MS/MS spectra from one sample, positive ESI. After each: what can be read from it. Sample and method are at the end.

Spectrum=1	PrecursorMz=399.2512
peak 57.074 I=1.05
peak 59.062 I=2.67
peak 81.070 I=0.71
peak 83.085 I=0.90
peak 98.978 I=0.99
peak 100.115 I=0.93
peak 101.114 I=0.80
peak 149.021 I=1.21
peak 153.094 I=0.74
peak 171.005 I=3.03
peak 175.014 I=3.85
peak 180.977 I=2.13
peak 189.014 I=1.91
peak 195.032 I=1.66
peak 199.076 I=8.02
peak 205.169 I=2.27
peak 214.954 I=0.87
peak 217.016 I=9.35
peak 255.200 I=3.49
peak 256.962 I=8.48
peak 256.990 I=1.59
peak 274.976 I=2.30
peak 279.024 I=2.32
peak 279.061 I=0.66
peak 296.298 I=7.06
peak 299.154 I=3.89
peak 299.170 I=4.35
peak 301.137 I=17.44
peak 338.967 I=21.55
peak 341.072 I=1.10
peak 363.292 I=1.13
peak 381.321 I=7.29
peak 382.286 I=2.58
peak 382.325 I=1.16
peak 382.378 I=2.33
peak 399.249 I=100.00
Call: Ion formula probably C23H36NaO4+. This ion alone may not settle the call. Retention time: 3.8 min.

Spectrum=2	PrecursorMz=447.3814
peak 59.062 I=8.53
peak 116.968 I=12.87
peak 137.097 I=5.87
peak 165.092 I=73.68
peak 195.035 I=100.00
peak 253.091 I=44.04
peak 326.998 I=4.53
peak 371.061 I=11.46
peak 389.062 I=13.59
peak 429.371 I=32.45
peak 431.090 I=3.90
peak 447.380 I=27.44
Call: Composition C29H51O3+; not identified further. Much of the strong signal is not assigned to this ion. Retention time: 4.0 min.

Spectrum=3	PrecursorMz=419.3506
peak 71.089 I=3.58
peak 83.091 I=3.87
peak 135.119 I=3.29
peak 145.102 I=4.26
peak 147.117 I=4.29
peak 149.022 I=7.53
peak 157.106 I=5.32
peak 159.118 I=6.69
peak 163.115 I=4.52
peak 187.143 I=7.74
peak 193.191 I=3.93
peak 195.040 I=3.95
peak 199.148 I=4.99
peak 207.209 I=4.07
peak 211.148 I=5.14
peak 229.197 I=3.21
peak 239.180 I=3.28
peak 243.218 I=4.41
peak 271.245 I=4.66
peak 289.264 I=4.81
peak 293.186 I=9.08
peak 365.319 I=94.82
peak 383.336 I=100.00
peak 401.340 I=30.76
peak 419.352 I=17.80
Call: Mass differences fit H2O to 401.340, 3 H2O to 365.319. Low-mass fragments fit 159.118 C12H15+. Retention time: 4.1 min.

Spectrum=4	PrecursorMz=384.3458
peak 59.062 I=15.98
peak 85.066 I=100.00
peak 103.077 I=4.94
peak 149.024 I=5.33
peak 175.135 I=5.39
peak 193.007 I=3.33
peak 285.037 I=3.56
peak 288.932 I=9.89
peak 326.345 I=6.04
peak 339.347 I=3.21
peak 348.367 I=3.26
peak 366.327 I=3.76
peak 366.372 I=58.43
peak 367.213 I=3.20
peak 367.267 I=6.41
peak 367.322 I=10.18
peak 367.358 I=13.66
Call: Mass differences fit NH3 to 367.322. Low-mass fragments fit 85.066 C5H9O+. Retention time: 4.3 min.

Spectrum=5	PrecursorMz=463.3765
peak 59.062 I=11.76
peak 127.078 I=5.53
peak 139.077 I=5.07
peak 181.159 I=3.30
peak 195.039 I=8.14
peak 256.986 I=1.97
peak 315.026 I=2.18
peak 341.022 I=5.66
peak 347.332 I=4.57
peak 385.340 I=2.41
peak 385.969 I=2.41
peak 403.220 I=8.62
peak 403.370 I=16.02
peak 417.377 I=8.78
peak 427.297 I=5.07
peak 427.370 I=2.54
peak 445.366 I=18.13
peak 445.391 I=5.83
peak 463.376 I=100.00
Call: Ion formula probably C29H51O4+. Retention time: 4.4 min.

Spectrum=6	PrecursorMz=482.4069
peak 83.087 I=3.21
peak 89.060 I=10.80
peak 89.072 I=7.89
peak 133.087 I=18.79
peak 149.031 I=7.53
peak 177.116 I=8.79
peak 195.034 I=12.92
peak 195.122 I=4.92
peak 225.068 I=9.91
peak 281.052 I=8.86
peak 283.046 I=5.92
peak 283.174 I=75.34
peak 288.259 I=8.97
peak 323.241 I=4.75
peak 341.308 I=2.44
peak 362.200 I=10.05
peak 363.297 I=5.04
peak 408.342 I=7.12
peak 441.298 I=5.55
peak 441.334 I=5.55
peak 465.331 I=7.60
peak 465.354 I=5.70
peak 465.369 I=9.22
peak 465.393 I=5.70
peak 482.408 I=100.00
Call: Low-mass fragments fit 133.087 C6H13O3+, 89.060 C4H9O2+. Retention time: 4.5 min.

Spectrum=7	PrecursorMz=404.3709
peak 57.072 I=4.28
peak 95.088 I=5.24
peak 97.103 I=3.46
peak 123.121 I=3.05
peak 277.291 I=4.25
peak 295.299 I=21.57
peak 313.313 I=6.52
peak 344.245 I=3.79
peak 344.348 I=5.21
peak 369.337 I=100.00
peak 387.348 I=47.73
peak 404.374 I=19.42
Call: Tentatively the lipid MG 20:0 (C23H46O4, [M+NH4]+). Retention time: 4.7 min.
Peaks:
404.374 C23H50NO4+ (precursor)
387.348 C23H47O4+ loss of NH3
369.337 C23H45O3+ loss of H2O + NH3
295.299 C20H39O+
277.291 C20H37+

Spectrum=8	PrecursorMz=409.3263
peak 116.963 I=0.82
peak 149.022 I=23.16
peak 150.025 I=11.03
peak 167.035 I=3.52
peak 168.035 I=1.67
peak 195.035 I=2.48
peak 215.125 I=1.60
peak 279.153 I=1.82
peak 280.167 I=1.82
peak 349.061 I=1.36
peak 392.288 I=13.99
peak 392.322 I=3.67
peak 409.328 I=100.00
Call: Ion formula probably C23H46NaO4+. This ion alone may not settle the call. Retention time: 4.8 min.

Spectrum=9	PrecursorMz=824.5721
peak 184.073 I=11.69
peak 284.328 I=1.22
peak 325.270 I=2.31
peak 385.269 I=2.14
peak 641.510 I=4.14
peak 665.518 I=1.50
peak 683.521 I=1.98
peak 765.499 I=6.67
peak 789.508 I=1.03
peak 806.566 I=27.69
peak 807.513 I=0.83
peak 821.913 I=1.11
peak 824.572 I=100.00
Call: Mass differences fit H2O to 806.566, C3H9N to 765.499. Retention time: 4.9 min.

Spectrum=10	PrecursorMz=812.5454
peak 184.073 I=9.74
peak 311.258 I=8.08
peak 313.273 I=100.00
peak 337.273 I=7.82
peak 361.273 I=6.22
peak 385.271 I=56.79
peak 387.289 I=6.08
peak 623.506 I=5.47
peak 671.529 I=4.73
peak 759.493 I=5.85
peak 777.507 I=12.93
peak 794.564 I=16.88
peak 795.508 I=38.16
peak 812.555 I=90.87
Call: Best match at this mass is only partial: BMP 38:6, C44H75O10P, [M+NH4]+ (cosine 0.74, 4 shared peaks). Retention time: 5.0 min.

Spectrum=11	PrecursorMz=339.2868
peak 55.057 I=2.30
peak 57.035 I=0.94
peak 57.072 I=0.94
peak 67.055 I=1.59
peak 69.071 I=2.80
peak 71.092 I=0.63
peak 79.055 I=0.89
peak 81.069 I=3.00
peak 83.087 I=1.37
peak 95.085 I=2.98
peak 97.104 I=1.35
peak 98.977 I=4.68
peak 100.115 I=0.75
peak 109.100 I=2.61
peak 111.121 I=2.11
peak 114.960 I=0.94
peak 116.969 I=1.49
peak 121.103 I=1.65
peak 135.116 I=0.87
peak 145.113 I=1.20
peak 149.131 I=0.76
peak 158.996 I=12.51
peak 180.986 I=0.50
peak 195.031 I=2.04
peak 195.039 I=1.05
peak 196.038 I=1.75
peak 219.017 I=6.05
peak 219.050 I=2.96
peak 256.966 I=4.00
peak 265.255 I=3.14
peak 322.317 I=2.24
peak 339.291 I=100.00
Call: Low-mass fragments fit 95.085 C7H11+, 81.069 C6H9+, 79.055 C6H7+, 67.055 C5H7+. Retention time: 5.1 min.

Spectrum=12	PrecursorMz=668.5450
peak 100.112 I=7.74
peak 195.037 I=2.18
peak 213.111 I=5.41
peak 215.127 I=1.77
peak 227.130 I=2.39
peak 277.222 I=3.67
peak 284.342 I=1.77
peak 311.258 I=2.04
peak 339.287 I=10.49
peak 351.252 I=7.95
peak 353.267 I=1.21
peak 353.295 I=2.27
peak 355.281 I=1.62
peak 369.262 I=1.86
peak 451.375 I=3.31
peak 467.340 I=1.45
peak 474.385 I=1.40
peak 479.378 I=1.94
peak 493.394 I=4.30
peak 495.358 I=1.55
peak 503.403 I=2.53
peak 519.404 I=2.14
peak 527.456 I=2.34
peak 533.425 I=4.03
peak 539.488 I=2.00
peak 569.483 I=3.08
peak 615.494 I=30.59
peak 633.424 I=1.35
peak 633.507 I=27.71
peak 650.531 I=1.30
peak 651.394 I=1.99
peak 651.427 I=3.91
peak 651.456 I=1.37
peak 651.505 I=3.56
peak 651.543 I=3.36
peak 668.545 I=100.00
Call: Ion formula probably C39H74NO7+. This spectrum alone may not be enough to confirm it. Retention time: 5.2 min.

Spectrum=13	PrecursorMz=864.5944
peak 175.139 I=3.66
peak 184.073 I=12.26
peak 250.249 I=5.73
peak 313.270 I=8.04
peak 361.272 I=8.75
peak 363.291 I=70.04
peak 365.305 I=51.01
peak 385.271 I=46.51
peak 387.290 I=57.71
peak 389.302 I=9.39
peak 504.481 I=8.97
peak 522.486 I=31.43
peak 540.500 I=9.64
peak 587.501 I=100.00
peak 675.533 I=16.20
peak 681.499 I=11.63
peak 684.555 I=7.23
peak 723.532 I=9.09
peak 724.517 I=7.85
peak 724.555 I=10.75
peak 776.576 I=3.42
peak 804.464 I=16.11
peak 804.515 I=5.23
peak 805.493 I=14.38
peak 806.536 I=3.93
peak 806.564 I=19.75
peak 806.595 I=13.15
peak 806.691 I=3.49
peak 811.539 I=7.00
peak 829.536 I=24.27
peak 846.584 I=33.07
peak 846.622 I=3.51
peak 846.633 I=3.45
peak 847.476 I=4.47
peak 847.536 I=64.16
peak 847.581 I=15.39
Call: Ion formula probably C45H87NO12P+. Retention time: 5.4 min.
Peaks:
846.584 C45H85NO11P+ loss of H2O
723.532 C42H76O7P+
675.533 C38H76O7P+
587.501 C38H67O4+
540.500 C33H66NO4+
522.486 C33H64NO3+
504.481 C33H62NO2+
387.290 C25H39O3+
385.271 C18H42O6P+
365.305 C23H41O3+
363.291 C23H39O3+
361.272 C23H37O3+
184.073 C5H15NO4P+

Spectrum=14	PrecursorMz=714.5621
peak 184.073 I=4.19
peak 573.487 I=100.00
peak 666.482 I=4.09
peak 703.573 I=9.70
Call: Tentative formulas, best first: C44H76NO6+ (score 0.09, explains 73%). Retention time: 6.0 min.

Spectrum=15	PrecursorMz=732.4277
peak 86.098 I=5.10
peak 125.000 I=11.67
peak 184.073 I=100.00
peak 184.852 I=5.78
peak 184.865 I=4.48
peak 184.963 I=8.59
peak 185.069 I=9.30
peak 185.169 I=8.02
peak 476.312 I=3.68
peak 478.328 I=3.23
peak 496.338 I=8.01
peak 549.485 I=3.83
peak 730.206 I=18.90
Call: Tentative formulas, best first: C33H67NO14P+ (score 0.13, explains 63%). Retention time: 6.3 min.

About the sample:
Organism: Homo sapiens
Material: cultured liver cells
Method: positive mode QTOF
Strain: HepG2
Study: Metabolomics Workbench ST000665 - GNPS - Nonalcoholic fatty liver disease (NAFLD) Studies
Accession: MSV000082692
